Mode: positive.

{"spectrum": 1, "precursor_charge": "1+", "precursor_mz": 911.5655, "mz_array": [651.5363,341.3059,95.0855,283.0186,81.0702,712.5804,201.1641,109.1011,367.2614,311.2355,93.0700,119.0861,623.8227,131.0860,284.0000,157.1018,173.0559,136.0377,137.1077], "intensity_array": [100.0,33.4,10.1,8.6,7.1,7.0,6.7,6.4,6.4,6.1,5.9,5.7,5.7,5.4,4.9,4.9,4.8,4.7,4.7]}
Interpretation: Probably PI 40:6, C49H83O13P, as [M+H]+.
Peaks:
- 367.2614 C18H40O5P+
- 341.3059 C21H41O3+
- 311.2355 C15H36O4P+
- 201.1641 C15H21+
- 157.1018 C12H13+
- 131.0860 C10H11+
- 119.0861 C9H11+
- 109.1011 C8H13+
- 95.0855 C7H11+
- 93.0700 C7H9+
- 81.0702 C6H9+

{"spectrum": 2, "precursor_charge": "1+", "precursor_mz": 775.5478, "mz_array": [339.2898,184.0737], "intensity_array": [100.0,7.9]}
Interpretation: C42H80O10P+; most likely C42H79O10P as [M+H]+. No structure assigned.
Peaks:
- 339.2898 C21H39O3+

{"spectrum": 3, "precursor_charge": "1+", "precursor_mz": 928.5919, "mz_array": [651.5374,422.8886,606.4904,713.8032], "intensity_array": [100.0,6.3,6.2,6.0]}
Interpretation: C49H87NO13P+; most likely C49H83O13P as [M+NH4]+. No structure assigned. Class: Glycerophospholipids.
Peaks:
- 651.5374 C43H71O4+
- 606.4904 C40H64NO3+

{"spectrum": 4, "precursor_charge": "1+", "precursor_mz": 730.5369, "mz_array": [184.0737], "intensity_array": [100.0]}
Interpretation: Ion formula C40H77NO8P+; adduct and structure open. Class: Glycerophospholipids.
Peaks:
- 184.0737 C5H15NO4P+

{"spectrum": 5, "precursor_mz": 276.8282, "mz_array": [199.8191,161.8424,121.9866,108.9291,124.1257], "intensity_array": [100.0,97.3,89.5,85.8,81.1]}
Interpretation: Reads as inorganic or metal-containing ion.

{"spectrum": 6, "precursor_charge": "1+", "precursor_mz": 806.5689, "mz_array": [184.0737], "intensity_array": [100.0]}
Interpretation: C46H81NO8P+; most likely C46H80NO8P as [M+H]+. No structure assigned.
Peaks:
- 184.0737 C5H15NO4P+

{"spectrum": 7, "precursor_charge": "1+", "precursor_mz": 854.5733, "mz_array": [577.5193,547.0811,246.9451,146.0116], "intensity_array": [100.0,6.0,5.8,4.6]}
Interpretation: A weak lead: PI 34:1, C43H81O13P, [M+NH4]+. This ion alone may not settle the call.
Peaks:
- 577.5193 C37H69O4+

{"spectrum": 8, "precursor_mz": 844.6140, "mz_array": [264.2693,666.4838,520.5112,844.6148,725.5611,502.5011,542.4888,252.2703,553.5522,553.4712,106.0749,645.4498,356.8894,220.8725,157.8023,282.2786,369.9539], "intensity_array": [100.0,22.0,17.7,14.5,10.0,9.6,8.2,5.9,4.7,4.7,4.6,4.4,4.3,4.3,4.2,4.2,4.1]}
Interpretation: Probably Hex2Cer 34:1;O2, C46H87NO13, as [M+H-H2O]+.
Peaks:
- 844.6148 C46H86NO12+ (precursor)
- 520.5112 C34H66NO2+
- 502.5011 C34H64NO+
- 282.2786 C18H36NO+
- 264.2693 C18H34N+

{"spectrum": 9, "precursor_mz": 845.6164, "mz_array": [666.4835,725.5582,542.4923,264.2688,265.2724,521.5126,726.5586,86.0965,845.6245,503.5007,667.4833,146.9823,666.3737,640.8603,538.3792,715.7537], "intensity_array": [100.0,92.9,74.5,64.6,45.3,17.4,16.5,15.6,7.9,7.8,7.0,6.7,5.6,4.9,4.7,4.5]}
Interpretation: Tentative composition C46H86NO12+. What was isolated is the M+1 isotope of that ion.

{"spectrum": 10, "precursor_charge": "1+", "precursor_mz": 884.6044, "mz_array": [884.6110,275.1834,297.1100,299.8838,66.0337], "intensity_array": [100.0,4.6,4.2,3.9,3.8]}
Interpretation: Tentative composition C46H87NNaO13+. This ion alone may not settle the call.

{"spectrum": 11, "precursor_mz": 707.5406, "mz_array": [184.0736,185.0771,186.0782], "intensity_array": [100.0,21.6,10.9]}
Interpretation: Probably PC 30:0, C38H76NO8P, as [M+H]+. What was isolated is the M+1 isotope of that ion.

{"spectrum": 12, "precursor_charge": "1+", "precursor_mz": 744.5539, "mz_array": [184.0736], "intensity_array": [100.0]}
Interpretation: C41H79NO8P+; most likely C41H78NO8P as [M+H]+. No structure assigned.
Peaks:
- 184.0736 C5H15NO4P+

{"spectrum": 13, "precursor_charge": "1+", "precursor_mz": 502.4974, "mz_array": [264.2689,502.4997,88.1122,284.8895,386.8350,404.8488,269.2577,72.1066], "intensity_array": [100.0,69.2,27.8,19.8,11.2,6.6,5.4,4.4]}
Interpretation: Tentative composition C34H64NO+. This ion alone may not settle the call.
Peaks:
- 502.4997 C34H64NO+ (precursor)
- 264.2689 C18H34N+
- 88.1122 C5H14N+

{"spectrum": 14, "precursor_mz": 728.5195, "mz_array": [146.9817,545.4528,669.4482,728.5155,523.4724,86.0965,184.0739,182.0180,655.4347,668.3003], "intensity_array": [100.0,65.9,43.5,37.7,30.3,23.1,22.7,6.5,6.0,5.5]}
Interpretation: C38H76NNaO8P+; most likely C38H76NO8P as [M+Na]+. No structure assigned.
Peaks:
- 728.5155 C38H76NNaO8P+ (precursor)
- 669.4482 C35H67NaO8P+ (loss of C3H9N)
- 655.4347 C34H65NaO8P+ (loss of C4H11N)
- 545.4528 C33H62NaO4+ (loss of C5H14NO4P)
- 146.9817 C2H5NaO4P+
- 86.0965 C5H12N+

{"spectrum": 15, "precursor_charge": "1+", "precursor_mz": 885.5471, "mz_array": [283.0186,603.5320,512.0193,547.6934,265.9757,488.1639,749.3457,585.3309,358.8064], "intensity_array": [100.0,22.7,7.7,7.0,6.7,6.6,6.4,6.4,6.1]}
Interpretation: Probably PI 36:2, C45H83O13P, as [M+Na]+.
Peaks:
- 603.5320 C37H72NaO4+
- 283.0186 C6H13NaO9P+

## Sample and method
Sample origin: Homo sapiens
MS platform: Thermo Q Exactive Orbitrap
Method: positive polarity, reversed-phase C18
Strain: LNCaP AI
Extract: butanol-methanol (1:1)
Material: LNCaP AI cells
Sample: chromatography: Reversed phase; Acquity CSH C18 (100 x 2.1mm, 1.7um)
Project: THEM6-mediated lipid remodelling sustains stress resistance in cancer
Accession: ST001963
